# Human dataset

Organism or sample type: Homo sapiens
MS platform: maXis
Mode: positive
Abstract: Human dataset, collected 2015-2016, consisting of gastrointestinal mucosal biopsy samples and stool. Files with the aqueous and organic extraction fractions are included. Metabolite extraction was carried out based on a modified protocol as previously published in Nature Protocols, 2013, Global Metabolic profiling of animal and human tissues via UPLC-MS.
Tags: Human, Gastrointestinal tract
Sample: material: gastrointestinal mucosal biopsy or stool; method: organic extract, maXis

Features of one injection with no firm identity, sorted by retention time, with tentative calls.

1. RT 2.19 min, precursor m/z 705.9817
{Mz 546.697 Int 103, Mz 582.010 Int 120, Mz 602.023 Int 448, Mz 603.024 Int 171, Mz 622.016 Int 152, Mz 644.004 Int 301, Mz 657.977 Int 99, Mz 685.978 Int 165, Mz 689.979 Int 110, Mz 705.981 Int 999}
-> Mass differences fit HF to 685.978, CH4S to 657.977. No confident formula. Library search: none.

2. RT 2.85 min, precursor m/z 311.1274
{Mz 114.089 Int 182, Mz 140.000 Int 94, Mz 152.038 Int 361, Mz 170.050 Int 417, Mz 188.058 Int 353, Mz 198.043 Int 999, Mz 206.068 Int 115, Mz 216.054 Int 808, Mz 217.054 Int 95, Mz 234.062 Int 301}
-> No confident formula. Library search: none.

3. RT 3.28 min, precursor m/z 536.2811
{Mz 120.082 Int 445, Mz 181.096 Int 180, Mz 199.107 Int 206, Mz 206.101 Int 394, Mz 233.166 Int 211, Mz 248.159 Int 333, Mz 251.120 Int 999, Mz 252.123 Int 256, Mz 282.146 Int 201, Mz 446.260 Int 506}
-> No confident formula. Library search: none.

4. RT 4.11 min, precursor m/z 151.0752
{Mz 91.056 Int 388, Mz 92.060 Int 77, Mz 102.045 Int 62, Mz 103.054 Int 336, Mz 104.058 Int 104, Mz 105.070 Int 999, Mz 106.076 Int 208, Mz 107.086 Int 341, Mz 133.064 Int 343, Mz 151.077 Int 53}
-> Mass differences fit H2O to 133.064, CO2 to 107.086, CH2O2 to 105.070. Low-mass fragments fit 107.086 C8H11+, 105.070 C8H9+, 103.054 C8H7+. No confident formula. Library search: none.

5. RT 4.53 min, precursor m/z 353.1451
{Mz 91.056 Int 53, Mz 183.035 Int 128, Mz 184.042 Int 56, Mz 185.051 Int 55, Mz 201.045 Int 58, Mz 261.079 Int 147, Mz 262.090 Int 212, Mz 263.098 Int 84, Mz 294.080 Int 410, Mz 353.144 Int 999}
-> Ion formula C25H22P+; adduct and structure open.

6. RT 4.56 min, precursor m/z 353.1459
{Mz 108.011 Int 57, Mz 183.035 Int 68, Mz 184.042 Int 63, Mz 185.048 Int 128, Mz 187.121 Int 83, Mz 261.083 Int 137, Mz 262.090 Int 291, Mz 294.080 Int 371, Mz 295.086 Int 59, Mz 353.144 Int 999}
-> Ion formula C25H22P+; adduct and structure open.

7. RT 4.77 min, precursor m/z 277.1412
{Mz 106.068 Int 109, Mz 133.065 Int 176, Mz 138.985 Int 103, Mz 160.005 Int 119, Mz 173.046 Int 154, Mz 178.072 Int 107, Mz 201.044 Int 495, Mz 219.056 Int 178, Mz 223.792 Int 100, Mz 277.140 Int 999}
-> Ion formula C14H22NaO4+; adduct and structure open. This ion alone may not settle the call. Much of the strong signal is not assigned to this ion.

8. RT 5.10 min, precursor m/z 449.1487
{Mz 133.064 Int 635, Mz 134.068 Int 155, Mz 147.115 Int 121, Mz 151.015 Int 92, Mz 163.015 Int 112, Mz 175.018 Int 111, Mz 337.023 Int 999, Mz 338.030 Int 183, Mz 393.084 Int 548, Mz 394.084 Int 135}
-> Mass differences fit C4H8 to 393.084. No confident formula. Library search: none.

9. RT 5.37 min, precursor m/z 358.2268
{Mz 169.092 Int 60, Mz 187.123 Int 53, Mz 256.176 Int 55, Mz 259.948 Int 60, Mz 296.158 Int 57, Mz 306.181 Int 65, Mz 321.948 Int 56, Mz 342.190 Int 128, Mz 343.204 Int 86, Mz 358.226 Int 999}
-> Ion formula probably C24H28N3+.

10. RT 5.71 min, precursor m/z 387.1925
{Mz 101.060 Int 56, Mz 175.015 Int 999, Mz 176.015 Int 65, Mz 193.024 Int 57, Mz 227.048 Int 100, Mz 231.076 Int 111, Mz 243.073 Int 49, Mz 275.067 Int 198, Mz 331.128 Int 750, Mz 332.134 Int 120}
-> Ion formula probably C19H32O6P+.
Ranked candidates for C19H31O6P [M+H]+: CC(C)(C)c1ccc(OP2(=O)OCC(CO)(CO)CO2)c(C(C)(C)C)c1 (in silico) 0.18 | something else 0.82
Annotated peaks: 331.128 C15H24O6P+ (loss of C4H8) | 275.067 C11H16O6P+ | 231.076 C10H16O4P+ | 227.048 C10H12O4P+ | 175.015 C6H8O4P+ | 101.060 C5H9O2+

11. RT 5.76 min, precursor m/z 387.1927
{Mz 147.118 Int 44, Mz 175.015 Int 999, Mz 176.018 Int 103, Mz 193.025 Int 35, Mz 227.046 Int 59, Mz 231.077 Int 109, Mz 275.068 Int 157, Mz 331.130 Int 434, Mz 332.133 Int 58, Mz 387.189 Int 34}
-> Ion formula probably C19H32O6P+.
Ranked candidates for C19H31O6P [M+H]+: CC(C)(C)c1ccc(OP2(=O)OCC(CO)(CO)CO2)c(C(C)(C)C)c1 (in silico) 0.18 | something else 0.82
Annotated peaks: 387.189 C19H32O6P+ precursor | 331.130 C15H24O6P+ (loss of C4H8) | 275.068 C11H16O6P+ | 231.077 C10H16O4P+ | 227.046 C10H12O4P+ | 175.015 C6H8O4P+ | 147.118 C11H15+

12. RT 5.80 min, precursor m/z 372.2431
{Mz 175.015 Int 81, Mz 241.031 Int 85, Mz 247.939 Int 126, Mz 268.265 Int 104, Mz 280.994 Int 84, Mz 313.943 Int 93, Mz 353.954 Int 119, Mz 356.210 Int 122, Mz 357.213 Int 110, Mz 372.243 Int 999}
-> Ion formula probably C25H30N3+. A better scan would help confirm this.

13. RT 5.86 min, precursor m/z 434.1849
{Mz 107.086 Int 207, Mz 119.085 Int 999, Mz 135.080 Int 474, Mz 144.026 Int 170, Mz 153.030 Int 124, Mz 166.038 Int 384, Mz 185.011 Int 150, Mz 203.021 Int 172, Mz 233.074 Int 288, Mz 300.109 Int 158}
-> Low-mass fragments fit 119.085 C9H11+, 107.086 C8H11+. No confident formula. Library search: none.

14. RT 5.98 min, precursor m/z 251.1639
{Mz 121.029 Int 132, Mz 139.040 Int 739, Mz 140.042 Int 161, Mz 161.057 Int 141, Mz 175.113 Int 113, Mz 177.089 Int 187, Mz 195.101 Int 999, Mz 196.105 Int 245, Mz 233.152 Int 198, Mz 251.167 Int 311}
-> Likely formula C15H22O3 ([M+H]+, ion C15H23O3+).

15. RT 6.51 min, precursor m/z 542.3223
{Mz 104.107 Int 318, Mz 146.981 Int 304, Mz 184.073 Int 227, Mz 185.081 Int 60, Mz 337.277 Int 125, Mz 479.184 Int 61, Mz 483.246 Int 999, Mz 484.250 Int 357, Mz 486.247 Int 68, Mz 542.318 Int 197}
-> Likely formula C26H50NO7P ([M+Na]+, ion C26H50NNaO7P+). Class: Glycerophospholipids.
Annotated peaks: 542.318 C26H50NNaO7P+ precursor | 483.246 C23H41NaO7P+ (loss of C3H9N) | 185.081 C9H13O4+ | 146.981 C2H5NaO4P+ | 104.107 C5H14NO+

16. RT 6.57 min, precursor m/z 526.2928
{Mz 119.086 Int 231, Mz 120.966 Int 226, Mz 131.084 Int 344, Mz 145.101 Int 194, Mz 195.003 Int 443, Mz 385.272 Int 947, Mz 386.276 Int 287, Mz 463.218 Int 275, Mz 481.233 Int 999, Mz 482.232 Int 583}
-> Ion formula probably C27H45NO7P+. Class: Glycerophospholipids.
Annotated peaks: 482.232 C24H37NO7P+ (loss of C3H8) | 481.233 C25H38O7P+ (loss of C2H7N) | 385.272 C25H37O3+ | 195.003 C5H8O6P+ | 145.101 C11H13+ | 131.084 C10H11+ | 119.086 C9H11+

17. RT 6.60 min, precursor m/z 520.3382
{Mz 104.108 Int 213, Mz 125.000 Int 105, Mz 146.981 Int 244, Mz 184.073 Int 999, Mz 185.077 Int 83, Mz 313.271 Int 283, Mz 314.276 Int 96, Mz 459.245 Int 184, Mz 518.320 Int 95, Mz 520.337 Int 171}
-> Likely formula C26H50NO7P ([M+H]+, ion C26H51NO7P+). Class: Glycerophospholipids.
Annotated peaks: 520.337 C26H51NO7P+ precursor | 313.271 C19H37O3+ | 125.000 C2H6O4P+ | 104.108 C5H14NO+

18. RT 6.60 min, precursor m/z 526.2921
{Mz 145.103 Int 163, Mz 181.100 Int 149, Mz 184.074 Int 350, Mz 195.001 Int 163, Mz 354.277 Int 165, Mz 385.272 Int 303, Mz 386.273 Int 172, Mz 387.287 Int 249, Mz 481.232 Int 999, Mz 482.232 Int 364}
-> Ion formula C27H45NO7P+; adduct and structure open. Class: Glycerophospholipids. A better scan would help confirm this.
Annotated peaks: 481.232 C25H38O7P+ (loss of C2H7N) | 387.287 C25H39O3+ | 385.272 C25H37O3+ | 181.100 C14H13+

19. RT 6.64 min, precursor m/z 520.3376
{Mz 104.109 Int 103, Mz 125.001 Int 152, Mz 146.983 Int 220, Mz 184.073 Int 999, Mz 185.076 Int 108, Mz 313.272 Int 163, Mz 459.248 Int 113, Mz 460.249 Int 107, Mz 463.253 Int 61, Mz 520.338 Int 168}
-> Likely formula C26H50NO7P ([M+H]+, ion C26H51NO7P+). Class: Glycerophospholipids.
Annotated peaks: 520.338 C26H51NO7P+ precursor | 313.272 C19H37O3+ | 146.983 C4H4O4P+

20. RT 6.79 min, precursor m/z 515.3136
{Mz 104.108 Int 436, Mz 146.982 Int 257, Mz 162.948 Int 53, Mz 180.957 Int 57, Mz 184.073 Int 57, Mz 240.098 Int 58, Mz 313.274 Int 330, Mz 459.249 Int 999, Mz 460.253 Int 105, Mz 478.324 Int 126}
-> Mass differences fit C4H8 to 459.249. Low-mass fragments fit 104.108 C5H14NO+. Often a marker: 104.108 (choline); isomers are possible. No confident formula. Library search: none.

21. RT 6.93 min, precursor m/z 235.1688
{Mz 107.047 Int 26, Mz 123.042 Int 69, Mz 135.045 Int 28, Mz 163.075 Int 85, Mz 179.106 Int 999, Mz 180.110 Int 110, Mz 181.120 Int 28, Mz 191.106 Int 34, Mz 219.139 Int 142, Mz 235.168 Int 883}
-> Likely 3,5-Ditert-butyl-4-hydroxybenzaldehyde, CC(C)(C)c1cc(C=O)cc(C(C)(C)C)c1O (C15H22O2, [M+H]+).
Ranked candidates for C15H22O2 [M+H]+: 3,5-Ditert-butyl-4-hydroxybenzaldehyde, CC(C)(C)c1cc(C=O)cc(C(C)(C)C)c1O 0.87 | 3,5-Di-tert-butylsalicylaldehyde, CC(C)(C)c1cc(C=O)c(O)c(C(C)(C)C)c1 0.05 | something else 0.08
Annotated peaks: 235.168 C15H23O2+ precursor | 179.106 C11H15O2+ (*c1cc(C=O)cc(C(C)(C)C)c1O) | 163.075 C10H11O2+ (loss of C5H12)

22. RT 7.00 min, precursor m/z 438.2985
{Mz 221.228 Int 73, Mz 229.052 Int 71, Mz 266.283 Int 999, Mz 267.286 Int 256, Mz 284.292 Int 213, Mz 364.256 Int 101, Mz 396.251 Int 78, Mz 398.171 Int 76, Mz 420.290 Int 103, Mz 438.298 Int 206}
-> A weak lead: LPE O-16:1, C21H44NO6P, [M+H]+.
Annotated peaks: 438.298 C21H45NO6P+ precursor | 396.251 C18H39NO6P+ (loss of C3H6) | 284.292 C18H38NO+ | 266.283 C18H36N+

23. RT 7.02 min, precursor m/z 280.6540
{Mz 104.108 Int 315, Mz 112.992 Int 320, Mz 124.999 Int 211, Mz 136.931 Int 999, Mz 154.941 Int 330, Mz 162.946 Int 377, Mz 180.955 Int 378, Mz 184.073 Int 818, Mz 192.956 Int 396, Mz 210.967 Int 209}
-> Likely inorganic or metal-containing ion.

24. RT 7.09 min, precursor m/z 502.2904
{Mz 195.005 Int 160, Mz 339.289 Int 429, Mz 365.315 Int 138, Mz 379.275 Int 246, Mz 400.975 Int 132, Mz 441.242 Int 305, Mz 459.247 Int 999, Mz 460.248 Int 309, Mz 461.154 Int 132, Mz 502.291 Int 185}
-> A weak lead: LPE 18:1, C23H46NO7P, [M+Na]+.
Annotated peaks: 502.291 C23H46NNaO7P+ precursor | 459.247 C21H41NaO7P+ (loss of C2H5N) | 365.315 C20H46O3P+

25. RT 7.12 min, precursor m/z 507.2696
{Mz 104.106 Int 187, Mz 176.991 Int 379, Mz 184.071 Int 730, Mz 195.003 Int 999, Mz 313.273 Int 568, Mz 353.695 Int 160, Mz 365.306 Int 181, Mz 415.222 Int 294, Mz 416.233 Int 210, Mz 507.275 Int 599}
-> Low-mass fragments fit 104.106 C5H14NO+. Often a marker: 104.106 (choline); isomers are possible. No confident formula. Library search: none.

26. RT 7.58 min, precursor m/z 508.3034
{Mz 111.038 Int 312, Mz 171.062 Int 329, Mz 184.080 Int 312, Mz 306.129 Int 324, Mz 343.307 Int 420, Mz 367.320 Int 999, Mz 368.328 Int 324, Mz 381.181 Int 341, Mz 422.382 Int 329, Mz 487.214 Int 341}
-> Ion formula C24H47NO8P+; adduct and structure open. This ion alone may not settle the call.

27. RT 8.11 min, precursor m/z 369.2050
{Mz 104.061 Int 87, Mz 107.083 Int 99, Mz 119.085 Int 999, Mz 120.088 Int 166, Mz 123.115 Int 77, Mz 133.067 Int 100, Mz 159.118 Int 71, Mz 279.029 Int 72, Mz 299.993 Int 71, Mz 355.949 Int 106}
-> Ion formula probably C23H29O4+.
Annotated peaks: 119.085 C9H11+

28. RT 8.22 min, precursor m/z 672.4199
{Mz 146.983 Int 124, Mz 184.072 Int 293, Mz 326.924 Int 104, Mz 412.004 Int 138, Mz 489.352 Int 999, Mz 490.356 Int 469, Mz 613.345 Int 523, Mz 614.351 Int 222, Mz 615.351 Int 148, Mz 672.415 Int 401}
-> Probably PC 25:1;O, C33H64NO9P, as [M+Na]+.
Annotated peaks: 672.415 C33H64NNaO9P+ precursor | 613.345 C30H55NaO9P+ (loss of C3H9N) | 146.983 C4H4O4P+

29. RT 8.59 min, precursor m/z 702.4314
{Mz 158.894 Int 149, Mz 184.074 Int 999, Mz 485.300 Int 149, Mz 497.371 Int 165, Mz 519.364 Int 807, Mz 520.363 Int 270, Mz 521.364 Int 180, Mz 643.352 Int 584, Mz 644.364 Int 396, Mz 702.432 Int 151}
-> A weak lead: PC 28:3;O3, C36H66NO11P, [M+H-H2O]+.
Annotated peaks: 702.432 C36H65NO10P+ precursor | 520.363 C30H50NO6+ | 519.364 C31H51O6+ | 485.300 C26H46O6P+

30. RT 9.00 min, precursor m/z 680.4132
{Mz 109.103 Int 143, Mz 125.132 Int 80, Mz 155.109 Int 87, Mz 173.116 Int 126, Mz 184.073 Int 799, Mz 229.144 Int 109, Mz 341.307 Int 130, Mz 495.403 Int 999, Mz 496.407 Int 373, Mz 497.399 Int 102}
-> A weak lead: PS 27:1;O, C33H62NO11P, [M+H]+.
Annotated peaks: 495.403 C30H55O5+ | 229.144 C12H21O4+ | 173.116 C9H17O3+ | 125.132 C9H17+
